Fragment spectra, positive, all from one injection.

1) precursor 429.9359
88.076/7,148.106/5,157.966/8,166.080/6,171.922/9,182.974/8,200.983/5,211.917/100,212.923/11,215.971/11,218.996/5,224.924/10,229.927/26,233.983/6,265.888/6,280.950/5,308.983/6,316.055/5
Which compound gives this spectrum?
Reads as inorganic or metal-containing ion. Estimated probability 0.65. Retention 0.9 min.

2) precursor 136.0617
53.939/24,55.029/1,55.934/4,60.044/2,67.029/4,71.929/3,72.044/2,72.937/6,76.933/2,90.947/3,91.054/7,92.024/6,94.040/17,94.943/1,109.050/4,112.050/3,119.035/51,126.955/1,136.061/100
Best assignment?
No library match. Formula: undetermined. Precursor loses NH3 to 119.035. Low-mass fragments fit 119.035 C5H3N4+, 109.050 C4H5N4+, 94.040 C4H4N3+, 92.024 C4H2N3+, 91.054 C7H7+, 67.029 C3H3N2+. Retention 0.9 min.

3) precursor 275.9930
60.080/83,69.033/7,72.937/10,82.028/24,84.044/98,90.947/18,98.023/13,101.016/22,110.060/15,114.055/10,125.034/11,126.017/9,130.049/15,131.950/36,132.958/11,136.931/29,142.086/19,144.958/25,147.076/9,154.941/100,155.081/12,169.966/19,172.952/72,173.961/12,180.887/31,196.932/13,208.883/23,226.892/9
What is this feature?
Reads as inorganic or metal-containing ion. Estimated probability 0.80. Retention 0.9 min.

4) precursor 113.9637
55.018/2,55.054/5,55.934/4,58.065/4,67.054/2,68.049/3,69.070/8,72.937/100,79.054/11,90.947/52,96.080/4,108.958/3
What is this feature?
Probably not a sample metabolite as such: iron adduct ion, FeC2H4NO+. Estimated probability 0.97. Retention 0.9 min.

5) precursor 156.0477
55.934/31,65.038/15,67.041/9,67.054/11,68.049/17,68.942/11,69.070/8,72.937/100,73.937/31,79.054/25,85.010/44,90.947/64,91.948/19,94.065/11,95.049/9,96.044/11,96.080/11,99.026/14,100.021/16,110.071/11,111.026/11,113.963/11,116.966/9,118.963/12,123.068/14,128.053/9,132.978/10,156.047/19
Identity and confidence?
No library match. Formula: undetermined. Precursor loses CH3NO to 111.026. Low-mass fragments fit 110.071 C5H8N3+, 96.080 C6H10N+, 96.044 C5H6NO+, 95.049 C6H7O+, 94.065 C6H8N+, 79.054 C6H7+, 69.070 C5H9+, 68.049 C4H6N+, 67.054 C5H7+, 65.038 C5H5+. Retention 0.9 min.

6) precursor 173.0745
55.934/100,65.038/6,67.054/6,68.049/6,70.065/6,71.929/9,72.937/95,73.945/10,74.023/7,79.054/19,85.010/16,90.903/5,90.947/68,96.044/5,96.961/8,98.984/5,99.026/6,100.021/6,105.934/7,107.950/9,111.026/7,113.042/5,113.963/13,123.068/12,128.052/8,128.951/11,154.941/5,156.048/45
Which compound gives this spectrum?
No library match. Formula: undetermined. Precursor loses NH3 to 156.048. Low-mass fragments fit 96.044 C5H6NO+, 79.054 C6H7+, 70.065 C4H8N+, 68.049 C4H6N+, 67.054 C5H7+, 65.038 C5H5+. Retention 0.9 min.

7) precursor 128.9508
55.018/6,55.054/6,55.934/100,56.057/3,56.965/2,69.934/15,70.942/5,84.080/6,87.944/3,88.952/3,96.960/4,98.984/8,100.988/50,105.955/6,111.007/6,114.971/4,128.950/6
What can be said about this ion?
Probably not a sample metabolite as such: iron adduct ion, FeC2H3NO2+. Estimated probability 0.97. Retention 0.9 min.

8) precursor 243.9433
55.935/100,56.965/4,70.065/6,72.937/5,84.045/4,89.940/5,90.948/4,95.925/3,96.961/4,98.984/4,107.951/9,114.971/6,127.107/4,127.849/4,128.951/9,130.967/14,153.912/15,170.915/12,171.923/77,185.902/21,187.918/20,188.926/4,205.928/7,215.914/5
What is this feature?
Reads as inorganic or metal-containing ion. Estimated probability 0.80. Retention 0.9 min.

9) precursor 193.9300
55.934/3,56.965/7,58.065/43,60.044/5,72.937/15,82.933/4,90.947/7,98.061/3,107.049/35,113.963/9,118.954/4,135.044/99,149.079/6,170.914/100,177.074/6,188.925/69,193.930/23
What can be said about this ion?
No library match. Formula: undetermined. Retention 0.9 min.

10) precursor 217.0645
55.934/32,56.965/9,60.055/8,70.065/100 (C4H8N+),71.049/18 (C4H7O+),72.081/10 (C4H10N+),72.937/11,74.023/9 (C2H4NO2+),84.044/15 (C4H6NO+),85.028/9 (C4H5O2+),88.075/8 (C4H10NO+),90.947/8,96.960/11,111.026/16 (C6H7S+),112.075/8 (C6H10NO+),113.963/9 (C3NO2S+),114.971/7,115.086/12 (C5H11N2O+),116.070/25 (C5H10NO2+),126.037/17 (C6H8NS+ loss of C2H5NO3),126.091/27 (C7H12NO+ loss of CHNO2S),128.950/18,130.050/13 (C5H8NO3+ loss of C3H5NS),139.021/8 (C7H7OS+ loss of CH6N2O2),154.032/17 (C7H8NOS+ loss of CH5NO2),154.086/23 (C8H12NO2+ loss of HNOS),158.081/16 (C7H12NO3+ loss of CHNS),171.058/19 (C7H11N2OS+ loss of CH2O2)
Which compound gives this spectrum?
Likely formula C8H12N2O3S ([M+H]+, ion C8H13N2O3S+). Estimated probability 0.76. Retention 0.9 min.

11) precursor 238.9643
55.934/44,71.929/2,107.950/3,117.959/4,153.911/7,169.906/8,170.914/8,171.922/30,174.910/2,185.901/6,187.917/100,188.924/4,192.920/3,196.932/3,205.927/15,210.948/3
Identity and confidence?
Reads as inorganic or metal-containing ion. Estimated probability 0.80. Retention 0.9 min.

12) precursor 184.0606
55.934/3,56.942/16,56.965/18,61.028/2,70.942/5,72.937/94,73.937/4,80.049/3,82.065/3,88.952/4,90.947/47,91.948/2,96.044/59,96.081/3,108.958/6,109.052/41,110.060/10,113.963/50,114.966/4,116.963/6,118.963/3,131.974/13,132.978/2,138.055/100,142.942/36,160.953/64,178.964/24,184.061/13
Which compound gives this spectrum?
Ion formula probably C8H10NO4+. Another ion of the same compound would help confirm this. Some main peaks are unassigned, so the spectrum may be mixed. Retention 0.9 min.

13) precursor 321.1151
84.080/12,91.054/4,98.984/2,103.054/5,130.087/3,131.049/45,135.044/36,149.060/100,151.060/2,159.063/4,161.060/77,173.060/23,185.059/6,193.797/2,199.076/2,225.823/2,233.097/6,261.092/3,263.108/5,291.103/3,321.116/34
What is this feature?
The ion at 161.060 would be the monomer if this is a proton-bound dimer. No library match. Formula: undetermined. Low-mass fragments fit 103.054 C8H7+, 84.080 C5H10N+. Retention 0.9 min.

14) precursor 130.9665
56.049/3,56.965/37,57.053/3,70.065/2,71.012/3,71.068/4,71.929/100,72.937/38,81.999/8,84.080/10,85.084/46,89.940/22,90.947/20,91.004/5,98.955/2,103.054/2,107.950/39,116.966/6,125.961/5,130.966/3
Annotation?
Reads as inorganic or metal-containing ion. Estimated probability 0.80. Retention 0.9 min.

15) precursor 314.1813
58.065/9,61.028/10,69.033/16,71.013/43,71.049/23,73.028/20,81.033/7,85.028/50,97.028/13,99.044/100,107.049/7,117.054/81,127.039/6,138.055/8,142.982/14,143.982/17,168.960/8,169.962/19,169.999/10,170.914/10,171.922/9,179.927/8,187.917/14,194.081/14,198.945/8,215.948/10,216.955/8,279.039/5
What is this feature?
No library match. Candidate ion formulas, none certain: C12H28NO8+, score 0.49. Low-mass fragments fit 107.049 C7H7O+, 99.044 C5H7O2+, 97.028 C5H5O2+, 85.028 C4H5O2+, 81.033 C5H5O+, 73.028 C3H5O2+, 71.049 C4H7O+, 71.013 C3H3O2+, 69.033 C4H5O+, 61.028 C2H5O2+, 58.065 C3H8N+. Retention 0.9 min.

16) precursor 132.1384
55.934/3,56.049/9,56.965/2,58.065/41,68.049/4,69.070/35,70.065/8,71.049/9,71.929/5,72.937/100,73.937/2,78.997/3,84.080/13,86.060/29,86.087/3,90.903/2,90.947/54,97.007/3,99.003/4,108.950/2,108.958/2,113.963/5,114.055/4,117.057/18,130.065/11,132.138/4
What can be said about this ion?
Ion formula probably C7H18NO+. Some main peaks are unassigned, so the spectrum may be mixed. Retention 0.9 min.

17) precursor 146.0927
55.054/100 (C4H7+ loss of CH5N3O2),56.049/3,59.049/19 (C3H7O+ loss of C2H5N3O),72.044/2,82.028/2,82.065/2,83.049/5,84.080/35,86.096/2,100.075/2,101.059/14
Best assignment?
Likely formula C5H11N3O2 ([M+H]+, ion C5H12N3O2+). Estimated probability 0.71. Retention 0.9 min.

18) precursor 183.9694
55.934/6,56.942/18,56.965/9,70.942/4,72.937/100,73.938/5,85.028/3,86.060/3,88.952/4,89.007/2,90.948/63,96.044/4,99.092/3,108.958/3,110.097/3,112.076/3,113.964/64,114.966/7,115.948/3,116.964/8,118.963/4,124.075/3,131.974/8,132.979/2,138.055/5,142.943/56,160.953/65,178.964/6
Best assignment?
Reads as inorganic or metal-containing ion. Estimated probability 0.80. Retention 0.9 min.

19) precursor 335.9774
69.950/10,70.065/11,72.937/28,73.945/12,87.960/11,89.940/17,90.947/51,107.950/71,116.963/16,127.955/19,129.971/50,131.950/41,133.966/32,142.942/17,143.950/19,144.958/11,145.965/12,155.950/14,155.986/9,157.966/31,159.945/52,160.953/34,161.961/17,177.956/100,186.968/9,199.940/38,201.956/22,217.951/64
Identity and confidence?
Reads as inorganic or metal-containing ion. Estimated probability 0.80. Retention 0.9 min.

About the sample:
Source: Piper arboreum
Method: Orbitrap ID-X, LC-MS/MS
Data set: MZmine-GNPS FBMN-IIMN Workshop Prague 2021 Raw and Processeed Data
Keywords: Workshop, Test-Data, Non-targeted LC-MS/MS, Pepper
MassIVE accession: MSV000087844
